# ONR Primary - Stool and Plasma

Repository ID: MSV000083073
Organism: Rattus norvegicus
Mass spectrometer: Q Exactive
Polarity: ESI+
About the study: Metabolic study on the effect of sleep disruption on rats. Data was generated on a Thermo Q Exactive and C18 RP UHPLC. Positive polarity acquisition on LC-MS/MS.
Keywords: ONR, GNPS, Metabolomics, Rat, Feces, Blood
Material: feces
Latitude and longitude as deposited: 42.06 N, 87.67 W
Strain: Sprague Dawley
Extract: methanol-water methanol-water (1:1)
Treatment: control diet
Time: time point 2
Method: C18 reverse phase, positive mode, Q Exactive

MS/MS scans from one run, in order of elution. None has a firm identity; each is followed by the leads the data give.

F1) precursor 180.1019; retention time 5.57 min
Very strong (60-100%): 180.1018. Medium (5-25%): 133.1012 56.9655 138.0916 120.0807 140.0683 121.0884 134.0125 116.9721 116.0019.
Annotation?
Neutral losses: C2H2O to 138.0916, C2H4O2 to 120.0807. Ion formula C10H14NO2+; adduct and structure open.

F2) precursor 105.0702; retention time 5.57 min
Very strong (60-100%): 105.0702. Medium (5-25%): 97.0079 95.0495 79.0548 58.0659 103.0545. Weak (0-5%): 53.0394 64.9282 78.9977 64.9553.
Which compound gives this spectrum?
Ion formula C8H9+; adduct and structure open.

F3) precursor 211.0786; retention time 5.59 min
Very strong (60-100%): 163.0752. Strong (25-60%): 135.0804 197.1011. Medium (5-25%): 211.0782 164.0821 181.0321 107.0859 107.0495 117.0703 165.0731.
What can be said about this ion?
Neutral losses: CH4S to 163.0752. C11H15O2S+; most likely C11H14O2S as [M+H]+. No structure assigned.

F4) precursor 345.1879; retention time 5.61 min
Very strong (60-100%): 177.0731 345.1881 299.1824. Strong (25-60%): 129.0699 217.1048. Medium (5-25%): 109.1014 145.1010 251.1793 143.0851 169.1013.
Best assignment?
Neutral losses: CH2O2 to 299.1824. C21H29O2S+; most likely C21H28O2S as [M+H]+. No structure assigned. Likely class: Prenol lipids.

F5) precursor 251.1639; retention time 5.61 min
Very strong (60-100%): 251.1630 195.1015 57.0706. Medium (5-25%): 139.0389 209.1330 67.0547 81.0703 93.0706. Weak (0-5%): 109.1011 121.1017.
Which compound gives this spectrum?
Neutral losses: C4H8 to 195.1015. [M+H]+ of C15H22O3; best candidate, uncertain: 3,5-Di-Tert-Butyl-4-Hydroxybenzoic Acid, CC(C)(C)c1cc(C(=O)O)cc(C(C)(C)C)c1O.
Chance of each structure for C15H22O3 [M+H]+: 3,5-Di-Tert-Butyl-4-Hydroxybenzoic Acid, CC(C)(C)c1cc(C(=O)O)cc(C(C)(C)C)c1O (70%); other (30%)

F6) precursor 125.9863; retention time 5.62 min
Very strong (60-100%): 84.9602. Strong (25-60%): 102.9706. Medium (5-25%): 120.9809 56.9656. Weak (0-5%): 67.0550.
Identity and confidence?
Likely calcium adduct ion: CaC3H4NO2+.

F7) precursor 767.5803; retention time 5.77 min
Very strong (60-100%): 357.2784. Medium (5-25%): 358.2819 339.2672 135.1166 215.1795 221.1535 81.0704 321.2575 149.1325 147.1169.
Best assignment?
Tentatively CC(CCC(=O)OC1CCC2(C)C(CCC3C2CC(O)C2(C)C(C(C)CCC(=O)O)CCC32)C1)C1CCC2C3CCC4CC(O)CCC4(C)C3CC(O)C12C or a related isomer (C48H78O7, [M+H]+).

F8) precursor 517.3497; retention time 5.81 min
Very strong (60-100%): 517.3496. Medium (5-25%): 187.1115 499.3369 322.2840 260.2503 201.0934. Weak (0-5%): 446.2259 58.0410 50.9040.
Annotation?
Tentative composition C29H50NaO6+. This scan alone may not settle the call.

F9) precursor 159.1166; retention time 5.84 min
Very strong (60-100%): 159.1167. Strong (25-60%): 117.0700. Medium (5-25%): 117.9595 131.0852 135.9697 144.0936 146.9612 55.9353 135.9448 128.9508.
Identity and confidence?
Neutral losses: C2H4 to 131.0852, C3H6 to 117.0700. Ion formula C12H15+; adduct and structure open. This scan alone may not settle the call.

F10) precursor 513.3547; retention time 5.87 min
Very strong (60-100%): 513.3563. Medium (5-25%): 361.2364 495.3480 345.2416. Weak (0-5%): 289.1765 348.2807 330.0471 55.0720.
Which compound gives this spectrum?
Ion formula C30H50NaO5+; adduct and structure open.

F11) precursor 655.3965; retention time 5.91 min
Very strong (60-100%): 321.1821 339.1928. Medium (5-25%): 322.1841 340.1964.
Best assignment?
Tentative composition C40H56NaO6+.

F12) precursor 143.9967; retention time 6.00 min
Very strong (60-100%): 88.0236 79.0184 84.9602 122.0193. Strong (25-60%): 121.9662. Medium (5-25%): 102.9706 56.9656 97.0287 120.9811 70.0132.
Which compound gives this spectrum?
Fragments with one fitting formula: 97.0287 C5H5O2+, 79.0184 C5H3O+.

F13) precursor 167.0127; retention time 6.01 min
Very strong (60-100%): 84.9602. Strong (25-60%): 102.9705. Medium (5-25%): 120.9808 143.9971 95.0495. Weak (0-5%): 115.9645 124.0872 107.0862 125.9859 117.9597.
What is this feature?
Reads as inorganic or metal-containing ion.

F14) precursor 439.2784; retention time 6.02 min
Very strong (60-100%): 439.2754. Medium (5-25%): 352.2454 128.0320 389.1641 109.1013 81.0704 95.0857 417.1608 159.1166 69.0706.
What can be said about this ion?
Fragments with one fitting formula: 159.1166 C12H15+, 109.1013 C8H13+, 95.0857 C7H11+, 81.0704 C6H9+.

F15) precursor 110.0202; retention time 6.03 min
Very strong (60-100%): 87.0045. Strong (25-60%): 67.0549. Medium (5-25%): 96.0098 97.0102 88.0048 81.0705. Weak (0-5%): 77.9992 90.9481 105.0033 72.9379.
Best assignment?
Likely magnesium adduct ion: MgC2H4N3O+. This scan alone may not settle the call.

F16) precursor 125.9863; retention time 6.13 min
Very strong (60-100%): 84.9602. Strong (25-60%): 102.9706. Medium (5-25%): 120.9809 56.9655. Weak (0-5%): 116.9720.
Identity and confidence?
Likely calcium adduct ion: CaC3H4NO2+.

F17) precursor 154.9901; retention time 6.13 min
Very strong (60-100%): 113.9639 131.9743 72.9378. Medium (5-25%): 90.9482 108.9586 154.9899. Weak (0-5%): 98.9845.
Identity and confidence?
Reads as inorganic or metal-containing ion.

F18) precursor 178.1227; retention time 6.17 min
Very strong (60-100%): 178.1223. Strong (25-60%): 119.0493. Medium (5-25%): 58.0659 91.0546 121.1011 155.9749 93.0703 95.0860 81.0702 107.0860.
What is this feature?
Neutral losses: C3H9N to 119.0493. C11H16NO+; most likely C11H16NO as [M]+. No structure assigned.
Chance of each structure for C11H16NO [M]+: (2-formylphenyl)methyl-trimethylazanium, C[N+](C)(C)Cc1ccccc1C=O (35%); trimethyl(phenacyl)azanium, C[N+](C)(C)CC(=O)c1ccccc1 (14%); (3-formylphenyl)methyl-trimethylazanium, C[N+](C)(C)Cc1cccc(C=O)c1 (12%); (4-formylphenyl)methyl-trimethylazanium, C[N+](C)(C)Cc1ccc(C=O)cc1 (10%); other (29%)

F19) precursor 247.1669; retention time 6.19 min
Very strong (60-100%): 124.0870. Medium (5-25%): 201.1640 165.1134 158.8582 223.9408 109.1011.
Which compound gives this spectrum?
Possibly a dimer of the ion at 124.0870. Fragments with one fitting formula: 165.1134 C8H13N4+, 124.0870 C6H10N3+, 109.1011 C8H13+. Formula candidates: C12H19N6+ 0.14.

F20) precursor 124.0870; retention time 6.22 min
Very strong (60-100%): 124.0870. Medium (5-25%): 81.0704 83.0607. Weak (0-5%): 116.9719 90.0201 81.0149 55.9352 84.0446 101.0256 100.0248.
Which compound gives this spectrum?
Ion formula C6H10N3+; adduct and structure open. This scan alone may not settle the call.

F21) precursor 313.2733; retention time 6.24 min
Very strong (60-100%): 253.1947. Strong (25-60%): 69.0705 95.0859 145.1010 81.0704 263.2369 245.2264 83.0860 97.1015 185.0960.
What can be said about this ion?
Ion formula C19H37O3+; adduct and structure open.

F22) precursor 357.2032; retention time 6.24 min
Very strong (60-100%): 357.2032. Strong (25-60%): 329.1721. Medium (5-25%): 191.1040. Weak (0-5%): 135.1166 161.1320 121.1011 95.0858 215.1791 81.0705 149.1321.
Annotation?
Neutral losses: C2H4 to 329.1721. Tentative composition C20H30NaO4+. This scan alone may not settle the call.

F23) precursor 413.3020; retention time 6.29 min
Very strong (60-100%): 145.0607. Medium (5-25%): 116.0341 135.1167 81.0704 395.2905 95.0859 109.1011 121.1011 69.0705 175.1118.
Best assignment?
Fragments with one fitting formula: 145.0607 C5H9N2O3+, 135.1167 C10H15+, 121.1011 C9H13+, 116.0341 C4H6NO3+, 109.1011 C8H13+, 95.0859 C7H11+, 81.0704 C6H9+, 69.0705 C5H9+. Formula candidates: C22H41N2O5+ 0.75. The first would be C22H40N2O5 as [M+H]+.

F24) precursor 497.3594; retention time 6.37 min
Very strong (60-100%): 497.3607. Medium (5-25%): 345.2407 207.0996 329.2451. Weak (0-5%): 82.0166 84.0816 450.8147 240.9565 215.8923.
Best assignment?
No annotation.

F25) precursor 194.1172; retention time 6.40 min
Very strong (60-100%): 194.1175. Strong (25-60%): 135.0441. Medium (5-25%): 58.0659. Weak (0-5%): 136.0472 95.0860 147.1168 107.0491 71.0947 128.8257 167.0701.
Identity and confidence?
Neutral losses: C3H9N to 135.0441. [M]+ of C11H16NO2; best candidate, uncertain: (4-carboxyphenyl)methyl-trimethylazanium, C[N+](C)(C)Cc1ccc(C(=O)O)cc1.
Chance of each structure for C11H16NO2 [M]+: (4-carboxyphenyl)methyl-trimethylazanium, C[N+](C)(C)Cc1ccc(C(=O)O)cc1 (56%); (3-carboxyphenyl)methyl-trimethylazanium, C[N+](C)(C)Cc1cccc(C(=O)O)c1 (6%); other (38%)

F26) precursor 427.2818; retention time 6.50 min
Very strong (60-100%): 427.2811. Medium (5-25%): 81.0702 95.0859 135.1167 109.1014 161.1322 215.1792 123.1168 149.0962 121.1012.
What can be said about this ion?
Tentative composition C25H40NaO4+.

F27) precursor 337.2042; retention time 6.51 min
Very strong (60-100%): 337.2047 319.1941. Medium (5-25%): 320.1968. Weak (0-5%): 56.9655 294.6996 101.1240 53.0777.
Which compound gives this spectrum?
Neutral losses: H2O to 319.1941. Formula candidates: C19H30ClN2O+ 0.16.

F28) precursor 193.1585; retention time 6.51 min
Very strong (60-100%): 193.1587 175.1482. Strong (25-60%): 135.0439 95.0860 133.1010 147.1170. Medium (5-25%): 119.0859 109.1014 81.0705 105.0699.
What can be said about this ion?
Neutral losses: H2O to 175.1482, C2H6O to 147.1170. C13H21O+; most likely C13H20O as [M+H]+. No structure assigned.

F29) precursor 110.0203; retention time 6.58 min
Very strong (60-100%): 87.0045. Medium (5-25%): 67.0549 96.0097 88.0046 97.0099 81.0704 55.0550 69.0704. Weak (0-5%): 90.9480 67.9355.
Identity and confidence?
Unknown.

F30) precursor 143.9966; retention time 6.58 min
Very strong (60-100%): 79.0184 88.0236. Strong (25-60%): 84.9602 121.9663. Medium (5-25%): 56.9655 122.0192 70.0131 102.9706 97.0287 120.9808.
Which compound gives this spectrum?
Fragments with one fitting formula: 97.0287 C5H5O2+, 79.0184 C5H3O+.
